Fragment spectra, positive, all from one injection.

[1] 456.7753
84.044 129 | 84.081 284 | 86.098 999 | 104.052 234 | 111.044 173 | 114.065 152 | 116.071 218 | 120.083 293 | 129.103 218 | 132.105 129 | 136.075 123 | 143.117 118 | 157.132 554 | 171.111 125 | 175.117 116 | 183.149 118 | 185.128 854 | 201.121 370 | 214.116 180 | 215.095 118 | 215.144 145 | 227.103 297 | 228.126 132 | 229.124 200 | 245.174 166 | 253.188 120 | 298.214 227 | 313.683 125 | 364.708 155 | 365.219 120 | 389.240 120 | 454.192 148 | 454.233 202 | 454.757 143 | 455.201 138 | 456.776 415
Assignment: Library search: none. No confident formula. Small ions: 136.075 C8H10NO+, 129.103 C6H13N2O+, 116.071 C5H10NO2+, 114.065 C4H8N3O+, 111.044 C6H7O2+, 84.081 C5H10N+, 84.044 C4H6NO+. Often a marker: 84.081 (lysine or pipecolate immonium); isomers are possible. Eluted at 3.1 min.

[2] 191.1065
88.916 34 | 107.052 30 | 117.070 60 [C9H9+ loss of C3H6O2] | 119.085 110 [C9H11+ loss of C3H4O2] | 128.051 41 | 131.086 235 [C10H11+ loss of C2H4O2] | 132.083 67 | 135.091 38 | 135.119 80 | 143.075 30 | 145.100 110 [C11H13+ loss of CH2O2] | 146.060 72 | 149.097 139 | 154.110 34 | 163.038 31 | 163.112 710 [C11H15O+ loss of CO] | 173.057 45 | 173.100 92 | 174.062 39 | 176.997 62 | 189.062 34 | 191.106 999 [C12H15O2+ precursor]
Assignment: C12H15O2+; most likely C12H14O2 as [M+H]+. No structure assigned. A better scan would help confirm this. Eluted at 2.7 min.
Structure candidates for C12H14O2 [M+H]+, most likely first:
Ligustilide, CCCC=C1OC(=O)C2=C1CCC=C2: 0.44
2,3-dimethylidenespiro[4.5]decane-6,10-dione, C=C1CC2(CC1=C)C(=O)CCCC2=O: 0.06
CC12CCC(=O)C=C1CCC=C2C=O: 0.05
other: 0.45

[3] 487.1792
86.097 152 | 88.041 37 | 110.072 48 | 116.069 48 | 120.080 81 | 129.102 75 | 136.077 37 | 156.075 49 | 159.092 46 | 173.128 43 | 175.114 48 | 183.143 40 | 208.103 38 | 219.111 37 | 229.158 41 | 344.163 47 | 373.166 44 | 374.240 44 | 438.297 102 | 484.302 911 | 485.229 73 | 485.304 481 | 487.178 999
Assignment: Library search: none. No confident formula. Small ions: 159.092 C10H11N2+, 120.080 C8H10N+, 86.097 C5H12N+. Often a marker: 86.097 (leucine or isoleucine immonium); isomers are possible. Eluted at 3.6 min.

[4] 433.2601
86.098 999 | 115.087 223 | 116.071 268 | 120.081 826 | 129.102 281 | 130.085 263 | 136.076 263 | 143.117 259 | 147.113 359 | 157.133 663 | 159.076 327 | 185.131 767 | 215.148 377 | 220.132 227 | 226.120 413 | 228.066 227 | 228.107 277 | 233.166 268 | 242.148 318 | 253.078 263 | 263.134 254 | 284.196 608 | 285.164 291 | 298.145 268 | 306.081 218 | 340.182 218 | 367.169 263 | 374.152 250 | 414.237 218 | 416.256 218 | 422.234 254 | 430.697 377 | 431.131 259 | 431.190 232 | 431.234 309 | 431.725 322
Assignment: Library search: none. No confident formula. Small ions: 159.076 C6H11N2O3+, 157.133 C8H17N2O+, 147.113 C6H15N2O2+, 136.076 C8H10NO+, 129.102 C6H13N2O+, 120.081 C8H10N+, 116.071 C5H10NO2+, 115.087 C5H11N2O+. Often a marker: 136.076 (tyrosine immonium), 120.081 (phenylalanine immonium); isomers are possible. Eluted at 3.3 min.

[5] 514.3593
84.047 177 | 84.082 258 | 86.097 999 [C5H12N+] | 120.081 238 [C8H10N+] | 129.101 314 | 132.105 219 | 136.074 491 [C6H8N4+•] | 143.117 355 [C7H15N2O+] | 157.133 537 [C8H17N2O+] | 171.114 258 | 175.119 165 [C6H15N4O2+] | 185.129 858 | 185.161 326 | 187.139 177 | 213.160 238 [C11H21N2O2+] | 215.144 192 | 217.151 241 | 229.152 270 | 240.138 168 [C16H18NO+] | 265.103 192 | 267.118 185 | 269.133 345 [C21H17+] | 270.142 168 | 298.213 328 | 300.157 168 [C15H24O6+•] | 311.105 199 | 330.239 323 [C16H32N3O4+ loss of C9H16N2O2] | 397.281 863 [C20H37N4O4+ loss of C5H11NO2] | 398.285 207 | 511.248 250 | 511.800 180 | 512.237 177 | 512.277 197 | 512.330 156 | 512.684 202 | 514.358 858 [C25H48N5O6+ precursor]
Assignment: Ion formula probably C25H48N5O6+. Eluted at 3.4 min.
Structure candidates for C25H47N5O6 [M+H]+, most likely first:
CCC(NC(=O)C(NC(=O)C(N)C(C)C)C(C)C)C(=O)NC(CC(C)C)C(=O)NC(C(=O)O)C(C)C: 0.08
CCC(C)C(NC(=O)C(C)NC(=O)C(NC(=O)C(N)CC(C)C)C(C)C)C(=O)NC(C(=O)O)C(C)C (in silico): 0.04
other: 0.88

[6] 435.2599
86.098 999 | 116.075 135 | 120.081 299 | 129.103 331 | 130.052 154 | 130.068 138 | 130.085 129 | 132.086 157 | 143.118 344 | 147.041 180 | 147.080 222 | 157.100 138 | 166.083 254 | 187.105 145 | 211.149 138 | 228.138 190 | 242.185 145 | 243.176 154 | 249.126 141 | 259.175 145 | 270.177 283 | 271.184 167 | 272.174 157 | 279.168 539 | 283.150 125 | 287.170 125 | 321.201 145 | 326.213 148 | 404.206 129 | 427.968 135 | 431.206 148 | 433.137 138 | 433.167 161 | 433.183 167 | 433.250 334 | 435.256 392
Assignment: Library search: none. No confident formula. Small ions: 157.100 C12H13+, 143.118 C7H15N2O+, 120.081 C8H10N+. Often a marker: 120.081 (phenylalanine immonium); isomers are possible. Eluted at 3.4 min.

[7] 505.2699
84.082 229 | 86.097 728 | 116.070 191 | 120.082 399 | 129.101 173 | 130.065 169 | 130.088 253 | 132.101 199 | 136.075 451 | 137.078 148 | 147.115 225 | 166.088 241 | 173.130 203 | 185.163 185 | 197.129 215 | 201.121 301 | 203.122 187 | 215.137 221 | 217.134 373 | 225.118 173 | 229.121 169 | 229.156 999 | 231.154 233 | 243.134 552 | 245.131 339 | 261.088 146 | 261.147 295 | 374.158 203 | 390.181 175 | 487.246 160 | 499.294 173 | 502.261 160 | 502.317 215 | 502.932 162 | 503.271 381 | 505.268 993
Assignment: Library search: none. No confident formula. Small ions: 130.065 C9H8N+, 116.070 C5H10NO2+. Often a marker: 130.065 (indole methylene); isomers are possible. Eluted at 3.1 min.

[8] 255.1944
81.072 121 | 95.085 87 [C7H11+ loss of C8H16O3] | 107.086 57 [C8H11+ loss of C7H16O3] | 119.090 75 | 121.099 41 | 123.117 129 [C9H15+ loss of C6H12O3] | 137.131 89 [C10H17+ loss of C5H10O3] | 147.080 41 | 200.154 50 | 210.055 59 | 219.139 41 | 229.057 45 | 237.185 999 [C15H25O2+ loss of H2O] | 238.146 65 | 238.189 50 | 247.085 43
Assignment: C15H27O3+; most likely C15H26O3 as [M+H]+. No structure assigned. Eluted at 3.6 min.

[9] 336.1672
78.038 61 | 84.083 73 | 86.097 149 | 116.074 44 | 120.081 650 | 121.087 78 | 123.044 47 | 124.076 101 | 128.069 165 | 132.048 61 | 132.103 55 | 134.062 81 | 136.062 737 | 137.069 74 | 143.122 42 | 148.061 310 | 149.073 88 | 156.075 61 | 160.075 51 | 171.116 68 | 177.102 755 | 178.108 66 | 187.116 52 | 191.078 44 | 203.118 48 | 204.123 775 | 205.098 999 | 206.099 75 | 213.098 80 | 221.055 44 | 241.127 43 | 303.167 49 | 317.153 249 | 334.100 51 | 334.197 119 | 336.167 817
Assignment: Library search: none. No confident formula. Small ions: 171.116 C13H15+, 124.076 C7H10NO+, 120.081 C8H10N+. Often a marker: 120.081 (phenylalanine immonium); isomers are possible. Eluted at 3.0 min.

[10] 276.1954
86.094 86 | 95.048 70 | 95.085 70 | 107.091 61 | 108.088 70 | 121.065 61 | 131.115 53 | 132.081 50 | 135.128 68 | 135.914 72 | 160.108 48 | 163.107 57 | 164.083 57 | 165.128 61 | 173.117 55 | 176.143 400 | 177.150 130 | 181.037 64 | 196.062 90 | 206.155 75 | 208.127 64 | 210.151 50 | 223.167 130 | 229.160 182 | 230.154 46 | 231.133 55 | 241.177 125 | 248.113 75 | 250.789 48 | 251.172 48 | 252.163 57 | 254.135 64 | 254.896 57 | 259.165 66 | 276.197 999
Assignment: C17H26NO2+; most likely C17H25NO2 as [M+H]+. No structure assigned. Eluted at 3.6 min.

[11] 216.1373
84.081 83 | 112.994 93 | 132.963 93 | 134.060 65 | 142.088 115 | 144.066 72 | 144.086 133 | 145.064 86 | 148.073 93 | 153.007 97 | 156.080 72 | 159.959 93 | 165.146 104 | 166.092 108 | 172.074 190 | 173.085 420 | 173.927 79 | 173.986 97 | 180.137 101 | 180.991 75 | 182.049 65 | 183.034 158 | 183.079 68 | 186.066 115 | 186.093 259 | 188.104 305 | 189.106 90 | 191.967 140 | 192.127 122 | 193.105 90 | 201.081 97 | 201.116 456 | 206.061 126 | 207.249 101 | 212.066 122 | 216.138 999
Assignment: Ion formula probably C14H18NO+. A better scan would help confirm this. Much of the strong signal is not assigned to this ion. Eluted at 3.3 min.

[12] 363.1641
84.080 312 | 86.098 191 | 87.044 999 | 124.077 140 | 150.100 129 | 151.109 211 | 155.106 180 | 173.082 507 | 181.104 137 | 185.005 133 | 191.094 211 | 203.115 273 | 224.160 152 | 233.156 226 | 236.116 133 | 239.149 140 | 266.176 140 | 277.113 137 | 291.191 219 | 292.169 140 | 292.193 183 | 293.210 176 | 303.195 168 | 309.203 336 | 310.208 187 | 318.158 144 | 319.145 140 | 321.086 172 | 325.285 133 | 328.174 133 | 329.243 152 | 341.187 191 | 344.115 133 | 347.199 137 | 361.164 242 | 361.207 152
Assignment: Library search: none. No confident formula. Small ions: 173.082 C9H9N4+, 155.106 C9H15O2+, 87.044 C4H7O2+, 84.080 C5H10N+. Often a marker: 84.080 (lysine or pipecolate immonium); isomers are possible. Eluted at 3.5 min.

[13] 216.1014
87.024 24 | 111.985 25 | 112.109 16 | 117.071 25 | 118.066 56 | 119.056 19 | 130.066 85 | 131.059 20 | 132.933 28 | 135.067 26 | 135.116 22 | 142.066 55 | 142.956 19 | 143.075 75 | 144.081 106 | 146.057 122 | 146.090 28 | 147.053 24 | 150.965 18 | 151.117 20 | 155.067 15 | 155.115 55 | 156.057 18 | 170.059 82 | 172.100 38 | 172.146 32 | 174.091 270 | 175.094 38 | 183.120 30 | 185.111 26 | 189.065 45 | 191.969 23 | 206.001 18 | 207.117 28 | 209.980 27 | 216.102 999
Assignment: C13H14NO2+; most likely C13H13NO2 as [M+H]+. No structure assigned. Eluted at 2.9 min.

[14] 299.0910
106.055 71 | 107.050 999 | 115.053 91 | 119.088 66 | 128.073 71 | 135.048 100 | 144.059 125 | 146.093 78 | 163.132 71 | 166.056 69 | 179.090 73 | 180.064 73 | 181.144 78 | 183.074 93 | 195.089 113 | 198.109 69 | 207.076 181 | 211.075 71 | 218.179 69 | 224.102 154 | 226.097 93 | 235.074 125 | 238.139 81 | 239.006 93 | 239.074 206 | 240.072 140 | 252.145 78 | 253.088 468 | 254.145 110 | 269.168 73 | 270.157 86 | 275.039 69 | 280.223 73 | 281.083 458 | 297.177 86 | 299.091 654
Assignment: Ion formula C17H15O5+; adduct and structure open. Eluted at 3.6 min.

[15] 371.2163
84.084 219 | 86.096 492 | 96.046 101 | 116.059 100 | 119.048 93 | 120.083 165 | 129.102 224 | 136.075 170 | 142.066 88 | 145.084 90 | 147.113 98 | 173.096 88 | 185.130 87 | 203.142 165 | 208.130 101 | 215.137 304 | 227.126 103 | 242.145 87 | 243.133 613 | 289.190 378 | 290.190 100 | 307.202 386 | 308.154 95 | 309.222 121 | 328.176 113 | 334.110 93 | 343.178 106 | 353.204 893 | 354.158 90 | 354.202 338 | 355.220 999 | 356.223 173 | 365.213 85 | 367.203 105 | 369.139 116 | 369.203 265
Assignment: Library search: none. No confident formula. Small ions: 147.113 C6H15N2O2+, 136.075 C8H10NO+, 129.102 C6H13N2O+, 86.096 C5H12N+. Often a marker: 136.075 (tyrosine immonium), 86.096 (leucine or isoleucine immonium); isomers are possible. Eluted at 2.8 min.

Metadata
Organism: Mus musculus
Acquired on: maXis
Study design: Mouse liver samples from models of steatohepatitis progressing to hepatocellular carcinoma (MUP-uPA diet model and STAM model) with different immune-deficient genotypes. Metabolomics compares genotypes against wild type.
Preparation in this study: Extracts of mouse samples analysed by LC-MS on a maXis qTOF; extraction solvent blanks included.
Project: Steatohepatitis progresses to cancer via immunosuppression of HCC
